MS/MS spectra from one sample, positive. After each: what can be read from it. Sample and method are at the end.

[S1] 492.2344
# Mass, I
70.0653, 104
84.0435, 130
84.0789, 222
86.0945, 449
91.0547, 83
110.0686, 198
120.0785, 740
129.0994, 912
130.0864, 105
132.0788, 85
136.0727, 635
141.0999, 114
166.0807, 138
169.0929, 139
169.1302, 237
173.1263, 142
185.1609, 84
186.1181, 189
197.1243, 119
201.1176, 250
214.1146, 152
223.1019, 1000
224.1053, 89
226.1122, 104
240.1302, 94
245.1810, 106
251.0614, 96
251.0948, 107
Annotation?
Low-mass fragments fit 91.0547 C7H7+, 84.0435 C4H6NO+, 70.0653 C4H8N+. Observed at 209 s.

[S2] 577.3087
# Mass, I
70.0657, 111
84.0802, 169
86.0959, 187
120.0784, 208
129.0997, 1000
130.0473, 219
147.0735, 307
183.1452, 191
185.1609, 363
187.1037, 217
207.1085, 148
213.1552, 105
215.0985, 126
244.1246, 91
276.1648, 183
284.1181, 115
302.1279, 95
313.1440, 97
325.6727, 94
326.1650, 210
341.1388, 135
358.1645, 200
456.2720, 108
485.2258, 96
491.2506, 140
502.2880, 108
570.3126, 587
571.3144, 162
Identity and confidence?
Low-mass fragments fit 86.0959 C5H12N+, 84.0802 C5H10N+, 70.0657 C4H8N+. Possible markers: 86.0959 (leucine or isoleucine immonium), 84.0802 (lysine or pipecolate immonium). Observed at 205 s.

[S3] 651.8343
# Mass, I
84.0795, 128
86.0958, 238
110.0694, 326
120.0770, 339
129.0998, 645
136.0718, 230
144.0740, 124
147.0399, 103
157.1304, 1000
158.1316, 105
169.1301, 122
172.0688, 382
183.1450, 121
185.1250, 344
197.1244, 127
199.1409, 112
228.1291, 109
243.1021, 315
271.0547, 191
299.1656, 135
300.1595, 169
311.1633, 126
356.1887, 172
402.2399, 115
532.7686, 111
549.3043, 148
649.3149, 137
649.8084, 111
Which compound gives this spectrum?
Low-mass fragments fit 86.0958 C5H12N+. Possible markers: 86.0958 (leucine or isoleucine immonium). Observed at 201 s.

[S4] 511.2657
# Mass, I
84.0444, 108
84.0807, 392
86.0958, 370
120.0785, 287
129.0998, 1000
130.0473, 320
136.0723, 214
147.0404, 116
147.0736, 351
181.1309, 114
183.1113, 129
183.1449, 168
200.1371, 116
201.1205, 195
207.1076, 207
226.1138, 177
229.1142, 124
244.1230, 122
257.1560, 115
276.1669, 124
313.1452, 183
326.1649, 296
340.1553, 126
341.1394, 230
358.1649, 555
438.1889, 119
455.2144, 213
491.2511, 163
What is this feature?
Low-mass fragments fit 86.0958 C5H12N+, 84.0807 C5H10N+, 84.0444 C4H6NO+. Possible markers: 86.0958 (leucine or isoleucine immonium), 84.0807 (lysine or pipecolate immonium). Observed at 204 s.

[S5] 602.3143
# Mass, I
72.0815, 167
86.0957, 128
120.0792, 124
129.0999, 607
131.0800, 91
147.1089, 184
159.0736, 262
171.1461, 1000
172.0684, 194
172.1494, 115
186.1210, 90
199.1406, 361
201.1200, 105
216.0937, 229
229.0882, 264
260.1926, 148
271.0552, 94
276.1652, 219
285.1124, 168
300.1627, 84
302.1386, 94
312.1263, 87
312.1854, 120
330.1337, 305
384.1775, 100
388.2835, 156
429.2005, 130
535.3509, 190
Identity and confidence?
Low-mass fragments fit 86.0957 C5H12N+, 72.0815 C4H10N+. Observed at 199 s.

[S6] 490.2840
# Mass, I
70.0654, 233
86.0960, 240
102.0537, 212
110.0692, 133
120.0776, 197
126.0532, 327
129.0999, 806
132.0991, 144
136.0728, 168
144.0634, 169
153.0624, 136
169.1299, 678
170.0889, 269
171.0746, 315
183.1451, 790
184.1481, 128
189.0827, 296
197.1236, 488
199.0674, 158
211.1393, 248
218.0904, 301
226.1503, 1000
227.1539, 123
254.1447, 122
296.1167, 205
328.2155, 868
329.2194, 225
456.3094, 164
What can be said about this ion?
Low-mass fragments fit 86.0960 C5H12N+, 70.0654 C4H8N+. Possible markers: 86.0960 (leucine or isoleucine immonium), 70.0654 (proline immonium). Observed at 205 s.

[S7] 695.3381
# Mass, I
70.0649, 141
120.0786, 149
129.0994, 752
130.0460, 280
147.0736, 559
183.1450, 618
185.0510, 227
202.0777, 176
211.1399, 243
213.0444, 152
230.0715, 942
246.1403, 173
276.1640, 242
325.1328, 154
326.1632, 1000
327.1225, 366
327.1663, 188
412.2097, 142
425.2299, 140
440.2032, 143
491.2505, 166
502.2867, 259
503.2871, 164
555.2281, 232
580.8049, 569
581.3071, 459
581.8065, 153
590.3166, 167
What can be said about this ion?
Low-mass fragments fit 70.0649 C4H8N+. Observed at 208 s.

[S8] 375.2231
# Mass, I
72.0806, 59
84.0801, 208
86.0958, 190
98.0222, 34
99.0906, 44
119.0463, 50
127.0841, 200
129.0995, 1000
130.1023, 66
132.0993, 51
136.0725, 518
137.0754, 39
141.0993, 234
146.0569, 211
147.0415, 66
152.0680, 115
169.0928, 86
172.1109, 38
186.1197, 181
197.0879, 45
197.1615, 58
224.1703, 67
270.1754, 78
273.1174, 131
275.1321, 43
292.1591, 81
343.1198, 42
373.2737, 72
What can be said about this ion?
Low-mass fragments fit 86.0958 C5H12N+, 84.0801 C5H10N+, 72.0806 C4H10N+. Possible markers: 86.0958 (leucine or isoleucine immonium), 84.0801 (lysine or pipecolate immonium). Observed at 202 s.

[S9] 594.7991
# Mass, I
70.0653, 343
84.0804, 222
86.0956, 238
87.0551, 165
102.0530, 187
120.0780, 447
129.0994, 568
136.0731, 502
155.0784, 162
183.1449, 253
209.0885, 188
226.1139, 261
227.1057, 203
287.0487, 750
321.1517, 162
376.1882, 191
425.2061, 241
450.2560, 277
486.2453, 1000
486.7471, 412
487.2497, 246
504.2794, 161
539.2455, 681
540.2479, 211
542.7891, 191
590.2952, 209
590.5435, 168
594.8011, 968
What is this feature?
Low-mass fragments fit 86.0956 C5H12N+, 84.0804 C5H10N+, 70.0653 C4H8N+. Possible markers: 86.0956 (leucine or isoleucine immonium), 84.0804 (lysine or pipecolate immonium), 70.0653 (proline immonium). Observed at 205 s.

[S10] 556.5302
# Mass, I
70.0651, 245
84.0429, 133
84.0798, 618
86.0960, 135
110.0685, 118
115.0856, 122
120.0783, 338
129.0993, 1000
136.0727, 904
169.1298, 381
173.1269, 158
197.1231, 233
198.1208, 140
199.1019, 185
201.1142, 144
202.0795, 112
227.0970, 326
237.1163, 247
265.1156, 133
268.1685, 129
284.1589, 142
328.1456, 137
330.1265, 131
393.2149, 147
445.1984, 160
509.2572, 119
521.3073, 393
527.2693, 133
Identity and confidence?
Low-mass fragments fit 86.0960 C5H12N+, 70.0651 C4H8N+. Possible markers: 70.0651 (proline immonium). Observed at 202 s.

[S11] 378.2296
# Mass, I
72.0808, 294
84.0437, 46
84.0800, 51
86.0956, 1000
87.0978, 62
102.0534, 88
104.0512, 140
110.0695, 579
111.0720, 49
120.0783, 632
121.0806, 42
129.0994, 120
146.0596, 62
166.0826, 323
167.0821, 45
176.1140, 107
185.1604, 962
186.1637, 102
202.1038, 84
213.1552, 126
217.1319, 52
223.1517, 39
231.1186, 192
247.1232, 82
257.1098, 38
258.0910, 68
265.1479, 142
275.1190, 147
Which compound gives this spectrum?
Low-mass fragments fit 86.0956 C5H12N+, 84.0800 C5H10N+, 72.0808 C4H10N+. Possible markers: 86.0956 (leucine or isoleucine immonium). Observed at 208 s.

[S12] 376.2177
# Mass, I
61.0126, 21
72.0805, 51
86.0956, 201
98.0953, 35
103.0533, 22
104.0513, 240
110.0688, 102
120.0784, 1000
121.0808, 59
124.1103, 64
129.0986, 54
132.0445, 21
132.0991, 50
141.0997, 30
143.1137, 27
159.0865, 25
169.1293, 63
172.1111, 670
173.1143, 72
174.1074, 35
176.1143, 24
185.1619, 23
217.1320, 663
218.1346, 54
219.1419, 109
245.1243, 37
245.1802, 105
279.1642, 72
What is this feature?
Low-mass fragments fit 86.0956 C5H12N+, 72.0805 C4H10N+. Possible markers: 86.0956 (leucine or isoleucine immonium). Observed at 207 s.

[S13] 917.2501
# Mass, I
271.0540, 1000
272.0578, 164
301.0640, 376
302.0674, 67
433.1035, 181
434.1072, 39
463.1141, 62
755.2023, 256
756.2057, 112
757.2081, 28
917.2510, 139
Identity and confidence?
Best ion formula, uncertain: C39H49O25+. Estimated probability 0.60. Observed at 200 s.

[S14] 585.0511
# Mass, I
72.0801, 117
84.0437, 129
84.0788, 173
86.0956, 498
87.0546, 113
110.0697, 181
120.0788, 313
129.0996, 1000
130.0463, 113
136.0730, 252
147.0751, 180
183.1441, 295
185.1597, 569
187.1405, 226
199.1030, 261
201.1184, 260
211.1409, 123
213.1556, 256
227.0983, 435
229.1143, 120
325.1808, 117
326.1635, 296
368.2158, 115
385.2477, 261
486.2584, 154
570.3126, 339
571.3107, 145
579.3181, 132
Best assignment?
Low-mass fragments fit 86.0956 C5H12N+, 84.0437 C4H6NO+, 72.0801 C4H10N+. Possible markers: 86.0956 (leucine or isoleucine immonium). Observed at 209 s.

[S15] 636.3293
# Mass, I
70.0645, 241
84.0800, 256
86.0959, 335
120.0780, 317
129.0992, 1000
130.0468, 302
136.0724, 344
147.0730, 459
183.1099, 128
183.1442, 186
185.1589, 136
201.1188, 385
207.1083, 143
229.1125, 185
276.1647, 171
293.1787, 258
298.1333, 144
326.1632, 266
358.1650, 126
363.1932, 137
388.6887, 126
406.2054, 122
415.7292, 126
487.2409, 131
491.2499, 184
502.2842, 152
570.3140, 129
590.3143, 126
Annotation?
Low-mass fragments fit 86.0959 C5H12N+, 84.0800 C5H10N+, 70.0645 C4H8N+. Possible markers: 86.0959 (leucine or isoleucine immonium), 84.0800 (lysine or pipecolate immonium), 70.0645 (proline immonium). Observed at 210 s.

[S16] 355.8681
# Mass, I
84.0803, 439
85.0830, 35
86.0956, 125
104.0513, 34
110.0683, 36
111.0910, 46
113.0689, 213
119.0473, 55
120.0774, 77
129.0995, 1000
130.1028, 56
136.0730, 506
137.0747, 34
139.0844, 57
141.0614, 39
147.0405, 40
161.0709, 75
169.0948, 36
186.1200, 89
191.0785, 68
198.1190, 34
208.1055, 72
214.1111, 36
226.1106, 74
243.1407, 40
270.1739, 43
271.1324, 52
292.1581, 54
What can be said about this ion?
Low-mass fragments fit 86.0956 C5H12N+, 84.0803 C5H10N+. Possible markers: 84.0803 (lysine or pipecolate immonium). Observed at 200 s.

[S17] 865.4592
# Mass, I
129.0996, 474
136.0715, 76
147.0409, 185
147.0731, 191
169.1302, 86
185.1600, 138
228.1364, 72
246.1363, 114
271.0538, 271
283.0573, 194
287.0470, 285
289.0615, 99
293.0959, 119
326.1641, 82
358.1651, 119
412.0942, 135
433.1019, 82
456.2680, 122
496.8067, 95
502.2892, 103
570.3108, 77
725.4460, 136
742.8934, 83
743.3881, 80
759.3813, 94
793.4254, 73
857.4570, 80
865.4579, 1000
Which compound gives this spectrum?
Unknown. Observed at 206 s.

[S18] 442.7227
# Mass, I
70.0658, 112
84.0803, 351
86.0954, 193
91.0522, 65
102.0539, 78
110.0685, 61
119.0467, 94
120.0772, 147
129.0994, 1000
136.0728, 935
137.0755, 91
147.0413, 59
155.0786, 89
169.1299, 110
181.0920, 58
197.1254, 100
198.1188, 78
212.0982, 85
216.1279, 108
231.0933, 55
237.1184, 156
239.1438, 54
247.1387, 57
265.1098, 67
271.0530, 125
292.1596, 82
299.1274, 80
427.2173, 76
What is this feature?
Low-mass fragments fit 84.0803 C5H10N+, 70.0658 C4H8N+. Possible markers: 84.0803 (lysine or pipecolate immonium). Observed at 201 s.

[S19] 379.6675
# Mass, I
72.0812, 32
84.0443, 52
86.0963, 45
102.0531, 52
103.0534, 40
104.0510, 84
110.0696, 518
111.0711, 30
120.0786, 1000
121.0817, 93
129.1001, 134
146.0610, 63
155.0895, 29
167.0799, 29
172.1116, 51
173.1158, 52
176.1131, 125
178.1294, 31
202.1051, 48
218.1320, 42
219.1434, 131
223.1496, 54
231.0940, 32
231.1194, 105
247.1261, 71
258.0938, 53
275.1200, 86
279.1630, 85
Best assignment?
Low-mass fragments fit 172.1116 C12H14N+, 84.0443 C4H6NO+. Observed at 206 s.

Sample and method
Source: Solanum tuberosum
Instrument: maXis
Preparation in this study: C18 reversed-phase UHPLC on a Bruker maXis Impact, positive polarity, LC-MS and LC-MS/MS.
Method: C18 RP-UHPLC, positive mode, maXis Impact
Data set: Food potato 2018
